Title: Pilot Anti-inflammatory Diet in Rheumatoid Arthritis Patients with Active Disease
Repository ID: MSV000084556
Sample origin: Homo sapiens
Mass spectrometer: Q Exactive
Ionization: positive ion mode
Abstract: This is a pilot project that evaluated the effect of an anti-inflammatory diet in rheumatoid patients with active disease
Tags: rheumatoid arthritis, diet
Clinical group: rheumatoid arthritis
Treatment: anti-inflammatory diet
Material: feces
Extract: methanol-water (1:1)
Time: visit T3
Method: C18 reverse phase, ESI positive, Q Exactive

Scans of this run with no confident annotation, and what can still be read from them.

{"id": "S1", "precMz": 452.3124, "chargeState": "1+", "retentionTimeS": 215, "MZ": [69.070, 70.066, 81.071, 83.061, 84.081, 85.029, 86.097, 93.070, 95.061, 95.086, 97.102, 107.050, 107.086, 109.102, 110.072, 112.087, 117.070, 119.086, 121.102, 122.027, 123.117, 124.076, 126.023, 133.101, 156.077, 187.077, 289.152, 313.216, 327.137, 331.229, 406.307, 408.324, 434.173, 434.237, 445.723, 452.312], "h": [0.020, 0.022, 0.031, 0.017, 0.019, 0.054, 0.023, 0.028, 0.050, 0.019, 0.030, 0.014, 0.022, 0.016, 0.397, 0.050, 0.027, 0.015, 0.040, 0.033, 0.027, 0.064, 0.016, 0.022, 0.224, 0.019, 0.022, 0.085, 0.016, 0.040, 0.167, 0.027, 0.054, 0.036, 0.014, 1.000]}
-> C24H42N3O5+; most likely C24H41N3O5 as [M+H]+. No structure assigned.
Chance of each structure for C24H41N3O5 [M+H]+: O=C(O)CCCCCCCCCCCCCCCCC(=O)NC(Cc1cnc[nH]1)C(=O)O (in silico), p=0.11; something else, p=0.89
Fragment ions: 452.312 C24H42N3O5+ (precursor); 408.324 C23H42N3O3+ (loss of CO2); 406.307 C23H40N3O3+ (loss of CH2O2); 313.216 C21H29O2+; 187.077 C12H11O2+; 156.077 C6H10N3O2+; 133.101 C10H13+; 124.076 C7H10NO+; 123.117 C9H15+; 121.102 C9H13+; 117.070 C9H9+; 112.087 C5H10N3+; 110.072 C5H8N3+; 109.102 C8H13+; 107.086 C8H11+; 97.102 C7H13+; 95.086 C7H11+; 95.061 C5H7N2+; 93.070 C7H9+; 86.097 C5H12N+; 85.029 C4H5O2+; 84.081 C5H10N+; 83.061 C4H7N2+; 81.071 C6H9+; 70.066 C4H8N+; 69.070 C5H9+

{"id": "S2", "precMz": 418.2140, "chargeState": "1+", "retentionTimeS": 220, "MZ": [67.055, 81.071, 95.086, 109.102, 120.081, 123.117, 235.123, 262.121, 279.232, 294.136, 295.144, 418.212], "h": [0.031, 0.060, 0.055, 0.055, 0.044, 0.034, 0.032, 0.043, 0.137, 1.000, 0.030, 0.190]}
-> By mass alone: 109.102 C8H13+, 95.086 C7H11+, 81.071 C6H9+. Tentative formulas, best first: C22H29FN3O4+, score 0.16. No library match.

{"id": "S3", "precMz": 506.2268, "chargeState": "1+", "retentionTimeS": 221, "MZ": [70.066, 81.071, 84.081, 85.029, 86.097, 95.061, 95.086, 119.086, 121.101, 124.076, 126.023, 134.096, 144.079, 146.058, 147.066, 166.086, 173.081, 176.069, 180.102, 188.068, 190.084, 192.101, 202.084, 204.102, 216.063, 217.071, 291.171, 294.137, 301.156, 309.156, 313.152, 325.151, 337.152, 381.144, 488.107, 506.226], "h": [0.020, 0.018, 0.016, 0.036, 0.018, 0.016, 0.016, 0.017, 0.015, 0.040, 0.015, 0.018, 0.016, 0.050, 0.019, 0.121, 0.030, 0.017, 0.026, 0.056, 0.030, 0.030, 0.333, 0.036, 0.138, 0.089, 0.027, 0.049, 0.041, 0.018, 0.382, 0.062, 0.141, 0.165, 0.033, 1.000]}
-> C26H33N3NaO6+; most likely C26H33N3O6 as [M+Na]+. No structure assigned.
Fragment ions: 506.226 C26H33N3NaO6+ (precursor); 337.152 C18H22N2NaO3+; 313.152 C16H22N2NaO3+; 294.137 C18H18N2O2+•; 217.071 C9H13O6+; 216.063 C10H11NNaO3+; 204.102 C12H14NO2+; 202.084 C10H13NNaO2+; 192.101 C11H14NO2+; 190.084 C9H13NNaO2+; 188.068 C9H11NNaO2+; 180.102 C10H14NO2+; 176.069 C8H11NNaO2+; 173.081 C8H13O4+; 166.086 C9H12NO2+; 147.066 C6H11O4+; 146.058 C7H9NNaO+; 144.079 C8H11NNa+; 134.096 C9H12N+; 124.076 C7H10NO+; 119.086 C9H11+; 95.086 C7H11+; 95.061 C5H7N2+; 86.097 C5H12N+; 85.029 C4H5O2+; 84.081 C5H10N+; 81.071 C6H9+; 70.066 C4H8N+

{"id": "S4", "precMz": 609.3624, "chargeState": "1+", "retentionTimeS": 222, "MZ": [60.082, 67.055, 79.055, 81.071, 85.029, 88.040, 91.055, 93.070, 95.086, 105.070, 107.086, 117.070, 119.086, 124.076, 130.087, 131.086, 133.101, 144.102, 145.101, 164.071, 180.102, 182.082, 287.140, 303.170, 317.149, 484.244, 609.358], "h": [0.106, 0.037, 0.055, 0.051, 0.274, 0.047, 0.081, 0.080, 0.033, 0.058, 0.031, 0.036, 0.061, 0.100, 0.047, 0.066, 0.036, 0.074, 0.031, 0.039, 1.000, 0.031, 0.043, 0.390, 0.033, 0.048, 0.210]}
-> Best ion formula, uncertain: C34H49N4O6+. This scan alone may not settle the call.
Chance of each structure for C34H48N4O6 [M+H]+: CCC1C(=O)NC(C(C)C2=NC(=Cc3[nH]c(CC4NC(=O)C(C)C4CC)c(C)c3CCC(=O)O)C(CCC(=O)O)=C2C)C1C, p=0.10; something else, p=0.90
Fragment ions: 484.244 C26H34N3O6+; 303.170 C17H23N2O3+; 287.140 C16H19N2O3+; 180.102 C10H14NO2+; 144.102 C7H14NO2+; 131.086 C10H11+; 130.087 C6H12NO2+; 124.076 C7H10NO+; 119.086 C9H11+; 105.070 C8H9+; 93.070 C7H9+; 91.055 C7H7+; 88.040 C3H6NO2+; 85.029 C4H5O2+; 81.071 C6H9+; 79.055 C6H7+; 60.082 C3H10N+

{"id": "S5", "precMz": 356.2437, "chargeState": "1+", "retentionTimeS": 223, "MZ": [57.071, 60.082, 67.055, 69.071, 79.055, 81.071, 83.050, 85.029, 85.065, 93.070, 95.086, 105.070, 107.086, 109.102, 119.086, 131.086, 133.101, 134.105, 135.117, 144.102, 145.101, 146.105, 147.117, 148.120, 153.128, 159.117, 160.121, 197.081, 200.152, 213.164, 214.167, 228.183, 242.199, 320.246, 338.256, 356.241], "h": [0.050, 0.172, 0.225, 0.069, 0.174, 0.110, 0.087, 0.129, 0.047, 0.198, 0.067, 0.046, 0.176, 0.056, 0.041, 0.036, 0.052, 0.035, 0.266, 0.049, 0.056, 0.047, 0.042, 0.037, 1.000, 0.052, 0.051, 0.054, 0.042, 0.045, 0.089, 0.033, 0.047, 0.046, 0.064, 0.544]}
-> Tentative formulas, best first: C19H34NO5+, score 0.79. If C19H34NO5+: fragment formulas: 213.164 C16H21+, 197.081 C10H13O4+, 159.117 C12H15+, 153.128 C10H17O+, 147.117 C11H15+, 145.101 C11H13+, 144.102 C7H14NO2+, 135.117 C10H15+, 133.101 C10H13+, 119.086 C9H11+, 109.102 C8H13+, 107.086 C8H11+, 105.070 C8H9+, 95.086 C7H11+, 93.070 C7H9+, 85.065 C5H9O+, 85.029 C4H5O2+, 83.050 C5H7O+, 81.071 C6H9+, 79.055 C6H7+, 69.071 C5H9+, 67.055 C5H7+, 60.082 C3H10N+, 57.071 C4H9+. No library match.

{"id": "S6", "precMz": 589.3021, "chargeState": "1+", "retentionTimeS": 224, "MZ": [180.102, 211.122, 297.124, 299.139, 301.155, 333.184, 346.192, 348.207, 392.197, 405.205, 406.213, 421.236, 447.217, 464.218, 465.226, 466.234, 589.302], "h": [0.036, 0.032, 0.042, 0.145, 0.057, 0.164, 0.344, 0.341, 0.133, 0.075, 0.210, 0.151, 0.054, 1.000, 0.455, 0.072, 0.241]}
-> C33H41N4O6+; most likely C33H40N4O6 as [M+H]+. No structure assigned. Likely class: Tetrapyrroles and derivatives.
Chance of each structure for C33H40N4O6 [M+H]+: CC=C1C(=CC2=NC(=Cc3[nH]c(CC4NC(=O)C(CC)=C4C)c(C)c3CCC(=O)O)C(CCC(=O)O)=C2C)NC(=O)C1C (in silico), p=0.10; something else, p=0.90
Fragment ions: 589.302 C33H41N4O6+ (precursor); 466.234 C26H32N3O5+; 465.226 C26H31N3O5+•; 464.218 C26H30N3O5+; 447.217 C28H31O5+; 421.236 C25H31N3O3+•; 406.213 C24H28N3O3+; 405.205 C21H29N2O6+; 392.197 C23H26N3O3+; 348.207 C22H26N3O+; 346.192 C22H24N3O+; 333.184 C21H23N3O+•; 301.155 C17H21N2O3+; 299.139 C17H19N2O3+; 297.124 C17H17N2O3+

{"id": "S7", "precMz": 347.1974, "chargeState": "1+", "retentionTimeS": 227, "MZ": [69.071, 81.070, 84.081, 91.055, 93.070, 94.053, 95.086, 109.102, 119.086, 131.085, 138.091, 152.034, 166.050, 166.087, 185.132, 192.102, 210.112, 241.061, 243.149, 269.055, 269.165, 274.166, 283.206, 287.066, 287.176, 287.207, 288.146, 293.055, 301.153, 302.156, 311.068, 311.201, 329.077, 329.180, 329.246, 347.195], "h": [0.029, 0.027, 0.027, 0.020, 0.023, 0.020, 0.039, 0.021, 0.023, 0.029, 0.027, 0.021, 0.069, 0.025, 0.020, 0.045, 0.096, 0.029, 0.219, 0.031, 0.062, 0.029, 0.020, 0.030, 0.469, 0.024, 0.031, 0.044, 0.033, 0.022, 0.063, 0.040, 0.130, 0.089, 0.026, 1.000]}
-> By mass alone: 131.085 C10H11+, 95.086 C7H11+, 84.081 C5H10N+, 81.070 C6H9+, 69.071 C5H9+. Tentative formulas, best first: C19H27N2O4+, score 0.14. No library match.

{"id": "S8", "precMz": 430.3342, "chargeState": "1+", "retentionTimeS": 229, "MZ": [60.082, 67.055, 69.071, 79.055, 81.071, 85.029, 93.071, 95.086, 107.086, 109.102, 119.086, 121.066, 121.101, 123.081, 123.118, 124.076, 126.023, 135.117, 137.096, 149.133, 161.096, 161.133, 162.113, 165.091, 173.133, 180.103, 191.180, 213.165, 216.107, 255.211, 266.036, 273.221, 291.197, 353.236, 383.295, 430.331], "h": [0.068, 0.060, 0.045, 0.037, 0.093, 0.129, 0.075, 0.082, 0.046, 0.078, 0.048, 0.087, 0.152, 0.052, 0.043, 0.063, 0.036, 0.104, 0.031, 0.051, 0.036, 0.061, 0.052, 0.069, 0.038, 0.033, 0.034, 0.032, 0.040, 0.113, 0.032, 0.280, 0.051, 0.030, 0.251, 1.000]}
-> By mass alone: 173.133 C13H17+, 162.113 C7H16NO3+, 161.133 C12H17+, 149.133 C11H17+, 137.096 C9H13O+, 135.117 C10H15+, 124.076 C7H10NO+, 123.118 C9H15+, 123.081 C8H11O+, 121.101 C9H13+, 121.066 C8H9O+, 119.086 C9H11+, 109.102 C8H13+, 107.086 C8H11+, 95.086 C7H11+, 93.071 C7H9+, 85.029 C4H5O2+, 81.071 C6H9+, 79.055 C6H7+, 67.055 C5H7+. No confident formula. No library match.

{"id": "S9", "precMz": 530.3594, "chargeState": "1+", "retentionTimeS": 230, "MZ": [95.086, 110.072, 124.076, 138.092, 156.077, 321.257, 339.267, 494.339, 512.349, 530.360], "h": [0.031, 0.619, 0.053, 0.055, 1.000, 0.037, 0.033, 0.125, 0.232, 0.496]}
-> Likely His-CDCA, CC(CCC(=O)NC(Cc1cnc[nH]1)C(=O)O)C1CCC2C3C(O)CC4CC(O)CCC4(C)C3CCC12C or a close isomer (C30H47N3O5, [M+H]+). Likely class: Steroids and steroid derivatives.
Fragment ions: 530.360 C30H48N3O5+ (precursor); 512.349 C30H46N3O4+ (loss of H2O); 494.339 C30H44N3O3+ (loss of 2 H2O); 156.077 C6H10N3O2+; 138.092 C8H12NO+; 124.076 C7H10NO+; 110.072 C5H8N3+

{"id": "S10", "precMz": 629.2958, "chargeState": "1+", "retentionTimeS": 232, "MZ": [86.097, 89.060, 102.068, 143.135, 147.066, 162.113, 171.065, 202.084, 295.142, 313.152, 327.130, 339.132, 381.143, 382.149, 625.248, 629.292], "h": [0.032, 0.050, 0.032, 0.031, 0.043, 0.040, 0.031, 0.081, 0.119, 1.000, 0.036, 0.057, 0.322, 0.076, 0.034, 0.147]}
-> C33H42N4NaO7+; most likely C33H42N4O7 as [M+Na]+. No structure assigned. Likely class: Tetrapyrroles and derivatives.
Fragment ions: 629.292 C33H42N4NaO7+ (precursor); 339.132 C17H20N2NaO4+; 202.084 C10H13NNaO2+

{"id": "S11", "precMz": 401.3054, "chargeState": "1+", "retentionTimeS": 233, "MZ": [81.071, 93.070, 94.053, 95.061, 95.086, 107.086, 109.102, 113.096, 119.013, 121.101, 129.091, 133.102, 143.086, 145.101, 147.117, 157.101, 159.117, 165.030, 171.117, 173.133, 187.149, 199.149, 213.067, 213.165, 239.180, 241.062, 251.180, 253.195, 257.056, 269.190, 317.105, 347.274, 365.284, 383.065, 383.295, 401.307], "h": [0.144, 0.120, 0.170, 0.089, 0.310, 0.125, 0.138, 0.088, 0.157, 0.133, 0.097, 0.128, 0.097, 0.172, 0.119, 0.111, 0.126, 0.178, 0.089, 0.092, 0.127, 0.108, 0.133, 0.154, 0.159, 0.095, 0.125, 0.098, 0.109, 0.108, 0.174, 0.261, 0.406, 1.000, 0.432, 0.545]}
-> The ion is C26H41O3+.
Chance of each structure for C26H40O3 [M+H]+: Inecalcitol, CC(CC#CC(C)(C)O)C1CCC2C(=CC=C3CC(O)CC(O)C3)CCCC21C, p=0.19; something else, p=0.81
Fragment ions: 401.307 C26H41O3+ (precursor); 383.295 C26H39O2+ (loss of H2O); 365.284 C26H37O+ (loss of 2 H2O); 347.274 C26H35+ (loss of 3 H2O); 269.190 C19H25O+; 253.195 C19H25+; 239.180 C18H23+; 213.165 C16H21+; 199.149 C15H19+; 187.149 C14H19+; 173.133 C13H17+; 171.117 C13H15+; 159.117 C12H15+; 157.101 C12H13+; 147.117 C11H15+; 145.101 C11H13+; 143.086 C11H11+; 133.102 C10H13+; 129.091 C7H13O2+; 121.101 C9H13+; 113.096 C7H13O+; 109.102 C8H13+; 107.086 C8H11+; 95.086 C7H11+; 93.070 C7H9+; 81.071 C6H9+

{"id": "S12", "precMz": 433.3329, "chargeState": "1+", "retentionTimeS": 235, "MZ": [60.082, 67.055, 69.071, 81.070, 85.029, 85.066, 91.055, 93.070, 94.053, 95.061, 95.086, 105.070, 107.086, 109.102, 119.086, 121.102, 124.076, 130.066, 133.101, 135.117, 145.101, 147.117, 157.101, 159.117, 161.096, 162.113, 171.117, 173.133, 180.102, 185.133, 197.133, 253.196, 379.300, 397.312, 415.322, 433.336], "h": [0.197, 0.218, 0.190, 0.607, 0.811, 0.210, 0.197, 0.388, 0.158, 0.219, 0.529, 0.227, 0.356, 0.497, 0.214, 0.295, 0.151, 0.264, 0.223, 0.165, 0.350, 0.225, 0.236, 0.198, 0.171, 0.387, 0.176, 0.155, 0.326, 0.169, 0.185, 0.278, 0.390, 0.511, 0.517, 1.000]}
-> Precursor loses 2 H2O to 397.312. By mass alone: 173.133 C13H17+, 171.117 C13H15+, 162.113 C7H16NO3+, 159.117 C12H15+, 157.101 C12H13+, 147.117 C11H15+, 145.101 C11H13+, 135.117 C10H15+, 133.101 C10H13+, 130.066 C9H8N+, 124.076 C7H10NO+, 121.102 C9H13+, 119.086 C9H11+, 109.102 C8H13+, 107.086 C8H11+, 105.070 C8H9+, 95.086 C7H11+, 95.061 C5H7N2+, 93.070 C7H9+, 91.055 C7H7+, 85.066 C5H9O+, 85.029 C4H5O2+, 81.070 C6H9+, 69.071 C5H9+, 67.055 C5H7+, 60.082 C3H10N+. No confident formula. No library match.

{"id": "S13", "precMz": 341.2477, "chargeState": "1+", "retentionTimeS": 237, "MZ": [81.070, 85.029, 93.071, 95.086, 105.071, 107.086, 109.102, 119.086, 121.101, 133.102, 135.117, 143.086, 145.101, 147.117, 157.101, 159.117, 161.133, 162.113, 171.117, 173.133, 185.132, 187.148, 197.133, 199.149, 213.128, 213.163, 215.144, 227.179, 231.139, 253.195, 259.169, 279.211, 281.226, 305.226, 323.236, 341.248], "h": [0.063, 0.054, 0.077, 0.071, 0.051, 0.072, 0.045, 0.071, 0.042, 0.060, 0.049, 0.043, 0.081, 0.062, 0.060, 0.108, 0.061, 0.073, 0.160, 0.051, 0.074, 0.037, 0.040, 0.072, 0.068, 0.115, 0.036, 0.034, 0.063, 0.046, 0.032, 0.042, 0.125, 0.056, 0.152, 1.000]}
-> C23H33O2+; most likely C23H36O4 as [M+H-2H2O]+. No structure assigned. Likely class: Steroids and steroid derivatives.
Chance of each structure for C23H36O4 [M+H-2H2O]+: CC(CC(=O)O)C1CCC2C3C=CC4CC(O)CCC4(C)C3CC(O)C12C, p=0.08; CC(CC(=O)O)C1C=CC2C3C(O)CC4CC(O)CCC4(C)C3CCC12C (in silico), p=0.03; something else, p=0.89
Fragment ions: 341.248 C23H33O2+ (precursor); 305.226 C23H29+ (loss of 2 H2O); 281.226 C21H29+ (loss of C2H4O2); 279.211 C21H27+ (loss of C2H6O2); 253.195 C19H25+ (loss of C4H8O2); 231.139 C15H19O2+; 227.179 C17H23+; 215.144 C15H19O+; 213.163 C16H21+; 213.128 C15H17O+; 199.149 C15H19+; 197.133 C15H17+; 187.148 C14H19+; 185.132 C14H17+; 173.133 C13H17+; 171.117 C13H15+; 161.133 C12H17+; 159.117 C12H15+; 157.101 C12H13+; 147.117 C11H15+; 145.101 C11H13+; 143.086 C11H11+; 135.117 C10H15+; 133.102 C10H13+; 121.101 C9H13+; 119.086 C9H11+; 109.102 C8H13+; 107.086 C8H11+; 105.071 C8H9+; 95.086 C7H11+; 93.071 C7H9+; 85.029 C4H5O2+; 81.070 C6H9+

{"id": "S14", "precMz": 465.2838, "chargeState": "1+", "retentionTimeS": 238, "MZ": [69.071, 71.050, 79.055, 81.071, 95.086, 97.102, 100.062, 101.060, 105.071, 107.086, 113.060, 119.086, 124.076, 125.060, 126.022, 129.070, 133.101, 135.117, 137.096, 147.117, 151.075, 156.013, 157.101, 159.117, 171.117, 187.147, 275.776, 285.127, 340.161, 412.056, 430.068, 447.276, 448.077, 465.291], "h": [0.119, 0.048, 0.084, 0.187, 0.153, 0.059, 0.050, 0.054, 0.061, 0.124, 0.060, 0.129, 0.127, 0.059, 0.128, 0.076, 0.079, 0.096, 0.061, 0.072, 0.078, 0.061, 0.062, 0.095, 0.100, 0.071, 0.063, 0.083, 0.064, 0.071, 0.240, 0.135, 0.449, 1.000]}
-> By mass alone: 171.117 C13H15+, 159.117 C12H15+, 157.101 C12H13+, 147.117 C11H15+, 135.117 C10H15+, 133.101 C10H13+, 129.070 C10H9+, 125.060 C7H9O2+, 124.076 C7H10NO+, 119.086 C9H11+, 113.060 C6H9O2+, 107.086 C8H11+, 105.071 C8H9+, 101.060 C5H9O2+, 95.086 C7H11+, 81.071 C6H9+, 79.055 C6H7+, 71.050 C4H7O+. No confident formula. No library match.

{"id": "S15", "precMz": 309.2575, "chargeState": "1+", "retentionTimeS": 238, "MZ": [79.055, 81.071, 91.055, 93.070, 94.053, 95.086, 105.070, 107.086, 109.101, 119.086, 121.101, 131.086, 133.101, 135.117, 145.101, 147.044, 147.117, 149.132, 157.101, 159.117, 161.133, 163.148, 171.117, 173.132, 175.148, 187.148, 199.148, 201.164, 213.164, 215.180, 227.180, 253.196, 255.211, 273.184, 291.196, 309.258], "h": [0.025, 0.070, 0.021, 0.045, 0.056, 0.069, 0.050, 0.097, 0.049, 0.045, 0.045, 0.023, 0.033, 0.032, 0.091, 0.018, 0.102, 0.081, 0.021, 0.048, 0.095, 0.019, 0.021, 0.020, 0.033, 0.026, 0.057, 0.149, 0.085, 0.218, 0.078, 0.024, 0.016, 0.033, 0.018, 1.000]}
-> Best ion formula, uncertain: C23H33+.
Fragment ions: 309.258 C23H33+ (precursor); 255.211 C19H27+ (loss of C4H6); 253.196 C19H25+ (loss of C4H8); 227.180 C17H23+ (loss of C6H10); 215.180 C16H23+ (loss of C7H10); 213.164 C16H21+ (loss of C7H12); 201.164 C15H21+; 199.148 C15H19+; 187.148 C14H19+; 175.148 C13H19+; 173.132 C13H17+; 171.117 C13H15+; 163.148 C12H19+; 161.133 C12H17+; 159.117 C12H15+; 157.101 C12H13+; 149.132 C11H17+; 147.117 C11H15+; 145.101 C11H13+; 135.117 C10H15+; 133.101 C10H13+; 131.086 C10H11+; 121.101 C9H13+; 119.086 C9H11+; 109.101 C8H13+; 107.086 C8H11+; 105.070 C8H9+; 95.086 C7H11+; 93.070 C7H9+; 91.055 C7H7+; 81.071 C6H9+; 79.055 C6H7+

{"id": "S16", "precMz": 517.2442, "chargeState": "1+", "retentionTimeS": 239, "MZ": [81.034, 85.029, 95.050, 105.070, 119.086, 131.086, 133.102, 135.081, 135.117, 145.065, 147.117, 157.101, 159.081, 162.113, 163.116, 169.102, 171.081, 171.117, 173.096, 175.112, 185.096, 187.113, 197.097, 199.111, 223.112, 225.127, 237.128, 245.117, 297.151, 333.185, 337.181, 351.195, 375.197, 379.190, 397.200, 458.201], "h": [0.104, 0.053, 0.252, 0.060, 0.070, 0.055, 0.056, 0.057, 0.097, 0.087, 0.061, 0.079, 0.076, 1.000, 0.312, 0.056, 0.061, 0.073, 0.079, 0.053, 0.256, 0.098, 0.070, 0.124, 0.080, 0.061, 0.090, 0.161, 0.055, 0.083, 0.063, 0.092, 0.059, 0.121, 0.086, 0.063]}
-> Best ion formula, uncertain: C28H37O9+. This scan alone may not settle the call. Much of the strong signal is not assigned to this ion.
